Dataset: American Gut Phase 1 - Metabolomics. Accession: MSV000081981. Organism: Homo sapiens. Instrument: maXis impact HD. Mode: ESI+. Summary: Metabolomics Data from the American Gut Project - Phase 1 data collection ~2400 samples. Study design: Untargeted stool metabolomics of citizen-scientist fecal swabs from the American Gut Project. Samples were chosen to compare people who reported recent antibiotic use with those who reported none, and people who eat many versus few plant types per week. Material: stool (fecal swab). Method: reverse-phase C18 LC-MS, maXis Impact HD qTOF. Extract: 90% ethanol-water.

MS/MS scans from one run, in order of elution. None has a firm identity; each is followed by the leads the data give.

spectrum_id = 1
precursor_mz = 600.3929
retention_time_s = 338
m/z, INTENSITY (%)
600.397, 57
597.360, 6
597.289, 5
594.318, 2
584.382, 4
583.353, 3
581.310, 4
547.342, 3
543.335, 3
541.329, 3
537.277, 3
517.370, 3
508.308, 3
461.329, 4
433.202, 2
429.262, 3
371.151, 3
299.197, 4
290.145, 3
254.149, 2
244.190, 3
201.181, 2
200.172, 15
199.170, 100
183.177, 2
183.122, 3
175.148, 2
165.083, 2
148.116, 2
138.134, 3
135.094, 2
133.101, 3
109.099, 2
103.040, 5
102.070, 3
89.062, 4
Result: Ion formula probably C28H58NO12+. This scan alone may not settle the call. Estimated probability 0.72.
Peak formulas, by exact mass: 199.170: C12H23O2+ | 600.397: C28H58NO12+ (precursor)

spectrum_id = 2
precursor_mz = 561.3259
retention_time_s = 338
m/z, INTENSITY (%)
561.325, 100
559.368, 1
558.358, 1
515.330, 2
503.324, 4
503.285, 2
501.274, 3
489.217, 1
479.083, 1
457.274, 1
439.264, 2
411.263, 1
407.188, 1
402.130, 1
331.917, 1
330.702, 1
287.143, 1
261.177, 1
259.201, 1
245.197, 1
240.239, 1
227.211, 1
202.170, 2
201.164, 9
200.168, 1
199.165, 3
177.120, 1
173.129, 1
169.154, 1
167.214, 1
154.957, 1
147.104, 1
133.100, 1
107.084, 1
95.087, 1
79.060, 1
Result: The ion is C26H50NaO11+. This scan alone may not settle the call.

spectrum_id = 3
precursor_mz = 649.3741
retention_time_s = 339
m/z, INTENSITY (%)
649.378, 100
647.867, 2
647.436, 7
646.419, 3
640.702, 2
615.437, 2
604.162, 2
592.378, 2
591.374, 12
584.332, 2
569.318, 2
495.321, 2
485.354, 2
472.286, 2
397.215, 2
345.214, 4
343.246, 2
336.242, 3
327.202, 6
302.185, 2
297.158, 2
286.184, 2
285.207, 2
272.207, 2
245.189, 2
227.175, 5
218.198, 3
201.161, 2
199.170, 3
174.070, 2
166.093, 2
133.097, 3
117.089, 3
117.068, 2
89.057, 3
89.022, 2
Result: Ion formula probably C30H58NaO13+. This scan alone may not settle the call.

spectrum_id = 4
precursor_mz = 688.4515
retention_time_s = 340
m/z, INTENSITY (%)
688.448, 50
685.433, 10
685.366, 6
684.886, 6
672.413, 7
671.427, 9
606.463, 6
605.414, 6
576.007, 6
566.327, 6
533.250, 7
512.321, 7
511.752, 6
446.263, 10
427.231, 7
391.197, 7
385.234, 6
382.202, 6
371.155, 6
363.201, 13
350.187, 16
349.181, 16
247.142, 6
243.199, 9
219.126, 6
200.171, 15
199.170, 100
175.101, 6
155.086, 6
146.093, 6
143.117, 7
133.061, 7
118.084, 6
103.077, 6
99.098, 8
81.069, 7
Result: Ion formula probably C32H66NO14+. This scan alone may not settle the call. Estimated probability 0.81.
Peak formulas, by exact mass: 81.069: C6H9+ | 155.086: C12H11+ | 199.170: C12H23O2+ | 350.187: C23H26O3+• | 363.201: C17H31O8+ | 371.155: C14H27O11+ | 672.413: C31H62NO14+ (CH4 lost) | 688.448: C32H66NO14+ (precursor)

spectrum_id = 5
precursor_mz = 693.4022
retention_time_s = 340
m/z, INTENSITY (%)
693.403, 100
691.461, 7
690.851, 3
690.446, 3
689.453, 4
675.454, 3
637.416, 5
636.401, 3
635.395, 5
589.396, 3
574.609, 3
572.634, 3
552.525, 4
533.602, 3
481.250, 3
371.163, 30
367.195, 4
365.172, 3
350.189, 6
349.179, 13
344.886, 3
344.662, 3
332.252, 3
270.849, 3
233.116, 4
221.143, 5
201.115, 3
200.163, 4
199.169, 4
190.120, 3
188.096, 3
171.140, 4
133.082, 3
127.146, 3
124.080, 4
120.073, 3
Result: Ion formula probably C32H62NaO14+. Another ion of the same compound would help confirm this.

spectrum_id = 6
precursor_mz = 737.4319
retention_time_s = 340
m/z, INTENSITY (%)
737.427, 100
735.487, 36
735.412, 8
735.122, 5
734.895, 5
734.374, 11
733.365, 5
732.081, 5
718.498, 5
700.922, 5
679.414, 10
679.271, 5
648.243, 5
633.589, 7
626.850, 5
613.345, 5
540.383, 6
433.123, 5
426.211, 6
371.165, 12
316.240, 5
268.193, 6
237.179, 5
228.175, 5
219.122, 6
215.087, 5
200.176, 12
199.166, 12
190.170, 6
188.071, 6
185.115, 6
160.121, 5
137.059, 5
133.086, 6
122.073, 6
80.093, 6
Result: Ion formula probably C34H66NaO15+. Another ion of the same compound would help confirm this.

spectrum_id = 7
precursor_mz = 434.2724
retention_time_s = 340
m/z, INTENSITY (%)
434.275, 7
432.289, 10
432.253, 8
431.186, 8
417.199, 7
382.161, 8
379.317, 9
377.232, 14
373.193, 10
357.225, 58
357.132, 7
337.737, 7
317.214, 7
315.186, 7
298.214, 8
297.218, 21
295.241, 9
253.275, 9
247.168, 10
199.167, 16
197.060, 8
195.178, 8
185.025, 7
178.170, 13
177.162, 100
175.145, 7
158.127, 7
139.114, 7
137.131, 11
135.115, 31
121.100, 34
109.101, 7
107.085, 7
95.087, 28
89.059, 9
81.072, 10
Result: The ion is C21H40NO8+. This scan alone may not settle the call. Much of the strong signal is not assigned to this ion.

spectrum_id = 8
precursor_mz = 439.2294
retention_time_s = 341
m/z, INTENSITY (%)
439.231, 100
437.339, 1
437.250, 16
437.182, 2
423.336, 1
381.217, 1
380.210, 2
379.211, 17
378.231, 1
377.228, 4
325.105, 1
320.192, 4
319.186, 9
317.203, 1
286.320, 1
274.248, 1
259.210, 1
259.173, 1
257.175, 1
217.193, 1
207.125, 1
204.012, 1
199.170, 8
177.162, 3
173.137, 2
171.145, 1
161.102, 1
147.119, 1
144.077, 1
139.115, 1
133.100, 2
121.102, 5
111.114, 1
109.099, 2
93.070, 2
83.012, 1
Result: Ion formula probably C21H36NaO8+. This scan alone may not settle the call. Estimated probability 0.82.
Peak formulas, by exact mass: 93.070: C7H9+ | 199.170: C12H23O2+ | 257.175: C14H25O4+ | 319.186: C17H28NaO4+ | 377.228: C20H34NaO5+ (CH2O3 lost) | 379.211: C21H31O6+ (H5NaO2 lost) | 439.231: C21H36NaO8+ (precursor)

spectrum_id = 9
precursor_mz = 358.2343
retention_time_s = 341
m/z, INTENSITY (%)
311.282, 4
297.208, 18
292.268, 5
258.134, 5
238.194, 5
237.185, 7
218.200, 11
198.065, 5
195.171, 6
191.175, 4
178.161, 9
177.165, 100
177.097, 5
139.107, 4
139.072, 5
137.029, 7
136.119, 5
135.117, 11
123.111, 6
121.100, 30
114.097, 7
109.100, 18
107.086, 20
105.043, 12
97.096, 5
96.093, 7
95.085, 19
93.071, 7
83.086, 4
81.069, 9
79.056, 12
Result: Low-mass fragments fit 135.117 C10H15+, 109.100 C8H13+, 107.086 C8H11+, 95.085 C7H11+, 93.071 C7H9+. Formula: undetermined. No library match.

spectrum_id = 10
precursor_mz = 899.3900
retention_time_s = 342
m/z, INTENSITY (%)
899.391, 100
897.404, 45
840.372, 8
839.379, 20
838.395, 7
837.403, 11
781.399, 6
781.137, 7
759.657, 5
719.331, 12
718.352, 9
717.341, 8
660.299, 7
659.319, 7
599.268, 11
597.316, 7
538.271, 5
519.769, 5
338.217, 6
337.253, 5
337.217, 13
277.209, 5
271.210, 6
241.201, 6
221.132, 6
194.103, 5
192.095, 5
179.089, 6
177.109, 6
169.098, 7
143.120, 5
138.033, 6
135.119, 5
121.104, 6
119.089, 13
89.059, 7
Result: Ion formula probably C41H64NaO20+. This scan alone may not settle the call.

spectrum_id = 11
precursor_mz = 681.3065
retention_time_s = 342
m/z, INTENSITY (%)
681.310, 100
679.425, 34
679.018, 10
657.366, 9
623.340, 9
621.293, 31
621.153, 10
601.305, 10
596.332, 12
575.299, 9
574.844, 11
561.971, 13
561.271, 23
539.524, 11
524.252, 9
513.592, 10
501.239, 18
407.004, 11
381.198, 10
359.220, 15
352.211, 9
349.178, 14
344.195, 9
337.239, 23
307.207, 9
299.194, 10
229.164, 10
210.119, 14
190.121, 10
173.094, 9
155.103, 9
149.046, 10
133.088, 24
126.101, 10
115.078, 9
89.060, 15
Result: Ion formula probably C32H50NaO14+. This scan alone may not settle the call.

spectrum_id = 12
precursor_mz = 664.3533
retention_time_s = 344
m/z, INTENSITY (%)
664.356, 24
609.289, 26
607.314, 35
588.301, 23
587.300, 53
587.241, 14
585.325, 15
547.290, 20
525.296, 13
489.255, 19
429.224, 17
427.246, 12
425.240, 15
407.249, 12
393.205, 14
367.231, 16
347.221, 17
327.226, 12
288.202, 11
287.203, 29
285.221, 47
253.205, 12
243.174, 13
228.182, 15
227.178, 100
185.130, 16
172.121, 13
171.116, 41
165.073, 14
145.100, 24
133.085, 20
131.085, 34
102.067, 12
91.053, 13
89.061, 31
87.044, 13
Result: Ion formula probably C31H54NO14+. Estimated probability 0.55.
Peak formulas, by exact mass: 87.044: C4H7O2+ | 91.053: C7H7+ | 131.085: C10H11+ | 171.116: C13H15+ | 227.178: C17H23+ | 243.174: C17H23O+ | 285.221: C20H29O+ | 347.221: C21H31O4+ | 367.231: C17H35O8+ | 489.255: C20H41O13+ | 547.290: C30H43O9+ | 585.325: C30H49O11+ (CH5NO3 lost) | 664.356: C31H54NO14+ (precursor)

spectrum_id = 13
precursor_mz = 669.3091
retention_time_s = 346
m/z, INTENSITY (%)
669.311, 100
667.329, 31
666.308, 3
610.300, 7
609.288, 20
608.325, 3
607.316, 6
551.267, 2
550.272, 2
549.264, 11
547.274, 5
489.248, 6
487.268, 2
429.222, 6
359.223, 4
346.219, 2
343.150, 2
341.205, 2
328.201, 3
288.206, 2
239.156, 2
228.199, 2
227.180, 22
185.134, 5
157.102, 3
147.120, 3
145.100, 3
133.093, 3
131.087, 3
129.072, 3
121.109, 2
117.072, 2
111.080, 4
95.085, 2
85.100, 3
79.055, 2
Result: Ion formula probably C31H50NaO14+. Estimated probability 0.71.
Peak formulas, by exact mass: 79.055: C6H7+ | 95.085: C7H11+ | 111.080: C7H11O+ | 157.102: C12H13+ | 227.180: C17H23+ | 343.150: C18H24NaO5+ | 359.223: C22H31O4+ | 429.222: C23H34NaO6+ | 489.248: C25H38NaO8+ | 549.264: C27H42NaO10+ | 609.288: C29H46NaO12+ (C2H4O2 lost) | 610.300: C31H46O12+• | 669.311: C31H50NaO14+ (precursor)

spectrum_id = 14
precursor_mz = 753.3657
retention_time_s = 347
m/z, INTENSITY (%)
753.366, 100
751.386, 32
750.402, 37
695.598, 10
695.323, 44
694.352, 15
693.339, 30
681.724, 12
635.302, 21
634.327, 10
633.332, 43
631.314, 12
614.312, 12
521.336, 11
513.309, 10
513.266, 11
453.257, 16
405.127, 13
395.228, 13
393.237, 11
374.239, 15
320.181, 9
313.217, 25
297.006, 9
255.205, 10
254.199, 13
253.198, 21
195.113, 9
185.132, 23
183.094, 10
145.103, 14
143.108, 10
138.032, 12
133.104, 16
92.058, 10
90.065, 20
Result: Ion formula probably C36H58NaO15+. This scan alone may not settle the call.

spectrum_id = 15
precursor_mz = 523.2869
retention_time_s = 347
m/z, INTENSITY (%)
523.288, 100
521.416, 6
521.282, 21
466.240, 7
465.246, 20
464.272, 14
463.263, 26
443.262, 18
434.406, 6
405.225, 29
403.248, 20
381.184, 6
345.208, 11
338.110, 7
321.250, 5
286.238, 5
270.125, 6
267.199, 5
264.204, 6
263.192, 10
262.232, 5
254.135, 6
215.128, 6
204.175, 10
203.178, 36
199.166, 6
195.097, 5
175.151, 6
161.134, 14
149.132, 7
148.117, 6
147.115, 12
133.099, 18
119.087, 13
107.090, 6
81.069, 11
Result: Ion formula probably C26H44NaO9+. Estimated probability 0.80.
Peak formulas, by exact mass: 81.069: C6H9+ | 149.132: C11H17+ | 215.128: C11H19O4+ | 270.125: C17H18O3+• | 403.248: C24H35O5+ | 463.263: C24H40NaO7+ (C2H4O2 lost) | 464.272: C24H41NaO7+•
